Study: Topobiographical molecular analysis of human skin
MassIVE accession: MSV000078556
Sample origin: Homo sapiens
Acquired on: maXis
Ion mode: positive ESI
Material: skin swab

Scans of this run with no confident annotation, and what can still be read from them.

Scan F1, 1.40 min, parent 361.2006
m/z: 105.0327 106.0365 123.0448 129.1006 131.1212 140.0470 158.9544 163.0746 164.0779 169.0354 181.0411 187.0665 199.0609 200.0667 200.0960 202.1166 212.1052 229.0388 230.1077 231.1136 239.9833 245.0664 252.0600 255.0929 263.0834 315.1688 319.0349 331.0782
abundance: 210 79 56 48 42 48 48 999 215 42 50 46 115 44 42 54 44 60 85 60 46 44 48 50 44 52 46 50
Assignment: Tentative composition C21H29O5+. This ion alone may not settle the call. Estimated probability 0.67.
Fragment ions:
105.0327 C7H5O+
123.0448 C7H7O2+
163.0746 C10H11O2+
199.0609 C9H11O5+
231.1136 C18H15+

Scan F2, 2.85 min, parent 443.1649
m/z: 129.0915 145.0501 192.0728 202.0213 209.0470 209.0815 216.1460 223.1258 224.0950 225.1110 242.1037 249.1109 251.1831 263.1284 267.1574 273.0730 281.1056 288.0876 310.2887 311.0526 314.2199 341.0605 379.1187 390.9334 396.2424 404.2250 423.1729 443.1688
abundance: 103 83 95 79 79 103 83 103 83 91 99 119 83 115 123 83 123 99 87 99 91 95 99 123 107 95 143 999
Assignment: Tentative composition C22H28NaO8+. This ion alone may not settle the call.

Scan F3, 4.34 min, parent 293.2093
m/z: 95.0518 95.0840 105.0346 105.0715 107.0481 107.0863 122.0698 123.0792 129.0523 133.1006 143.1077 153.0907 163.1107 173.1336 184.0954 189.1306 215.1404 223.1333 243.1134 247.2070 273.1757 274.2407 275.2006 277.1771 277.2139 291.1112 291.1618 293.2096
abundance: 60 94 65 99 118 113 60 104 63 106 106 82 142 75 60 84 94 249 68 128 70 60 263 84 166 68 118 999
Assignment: Tentative composition C18H29O3+. Estimated probability 0.57.
Fragment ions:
95.0840 C7H11+
105.0346 C7H5O+
107.0481 C7H7O+
107.0863 C8H11+
123.0792 C8H11O+
129.0523 C6H9O3+
133.1006 C10H13+
143.1077 C8H15O2+
153.0907 C9H13O2+
163.1107 C11H15O+
215.1404 C15H19O+ loss of C3H10O2
223.1333 C13H19O3+ loss of C5H10
247.2070 C17H27O+ loss of CH2O2
275.2006 C18H27O2+ loss of H2O
277.1771 C17H25O3+ loss of CH4
293.2096 precursor

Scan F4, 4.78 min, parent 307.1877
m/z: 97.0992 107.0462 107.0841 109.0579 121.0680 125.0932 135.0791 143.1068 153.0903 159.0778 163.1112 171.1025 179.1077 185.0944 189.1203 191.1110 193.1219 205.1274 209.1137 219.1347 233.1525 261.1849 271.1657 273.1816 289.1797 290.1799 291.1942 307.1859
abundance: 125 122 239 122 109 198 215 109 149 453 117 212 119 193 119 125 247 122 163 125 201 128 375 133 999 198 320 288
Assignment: Tentative composition C18H27O4+. Estimated probability 0.59.
Fragment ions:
97.0992 C7H13+
107.0841 C8H11+
135.0791 C9H11O+
143.1068 C8H15O2+
153.0903 C9H13O2+
159.0778 C11H11O+
163.1112 C11H15O+
171.1025 C9H15O3+
179.1077 C11H15O2+
193.1219 C12H17O2+
209.1137 C12H17O3+ loss of C6H10O
219.1347 C14H19O2+ loss of C4H8O2
233.1525 C15H21O2+ loss of C3H6O2
261.1849 C17H25O2+ loss of CH2O2
271.1657 C18H23O2+ loss of 2 H2O
289.1797 C18H25O3+ loss of H2O
307.1859 precursor

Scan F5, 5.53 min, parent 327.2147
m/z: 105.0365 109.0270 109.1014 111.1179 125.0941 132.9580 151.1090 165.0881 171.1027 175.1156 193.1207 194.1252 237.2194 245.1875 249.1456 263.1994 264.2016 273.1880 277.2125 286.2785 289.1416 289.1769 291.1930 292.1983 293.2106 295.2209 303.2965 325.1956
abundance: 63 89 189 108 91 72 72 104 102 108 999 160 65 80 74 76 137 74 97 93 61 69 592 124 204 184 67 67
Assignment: Tentative composition C18H31O5+. This ion alone may not settle the call. Estimated probability 0.60.
Fragment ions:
109.0270 C6H5O2+
109.1014 C8H13+
111.1179 C8H15+
125.0941 C8H13O+
151.1090 C10H15O+
165.0881 C10H13O2+
193.1207 C12H17O2+
237.2194 C16H29O+ loss of C2H2O4
245.1875 C17H25O+ loss of CH6O4
249.1456 C15H21O3+ loss of C3H10O2
263.1994 C17H27O2+ loss of CH2O2 + H2O
291.1930 C18H27O3+ loss of 2 H2O

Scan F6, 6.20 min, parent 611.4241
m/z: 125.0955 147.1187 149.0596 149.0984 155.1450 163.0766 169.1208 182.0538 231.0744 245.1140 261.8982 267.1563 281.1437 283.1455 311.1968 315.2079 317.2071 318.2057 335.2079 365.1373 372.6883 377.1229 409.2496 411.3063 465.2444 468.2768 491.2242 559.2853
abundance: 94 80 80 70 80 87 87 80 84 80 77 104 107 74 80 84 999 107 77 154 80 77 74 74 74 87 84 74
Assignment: Tentative composition C36H60NaO6+. This ion alone may not settle the call. Estimated probability 0.71.
Fragment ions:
125.0955 C8H13O+
149.0596 C9H9O2+
409.2496 C21H38NaO6+

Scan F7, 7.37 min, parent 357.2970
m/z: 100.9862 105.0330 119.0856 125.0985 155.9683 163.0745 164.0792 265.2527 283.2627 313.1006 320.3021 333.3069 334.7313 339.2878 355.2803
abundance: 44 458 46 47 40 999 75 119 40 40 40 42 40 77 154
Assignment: Ion formula C21H41O4+; adduct and structure open. This scan alone may not settle the call.

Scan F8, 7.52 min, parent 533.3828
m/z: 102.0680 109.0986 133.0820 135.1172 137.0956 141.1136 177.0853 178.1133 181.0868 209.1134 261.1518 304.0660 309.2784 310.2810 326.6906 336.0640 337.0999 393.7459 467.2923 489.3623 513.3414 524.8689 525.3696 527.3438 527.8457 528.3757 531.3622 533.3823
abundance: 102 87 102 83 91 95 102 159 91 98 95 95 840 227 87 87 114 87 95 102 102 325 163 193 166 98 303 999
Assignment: Tentative composition C32H53O6+.
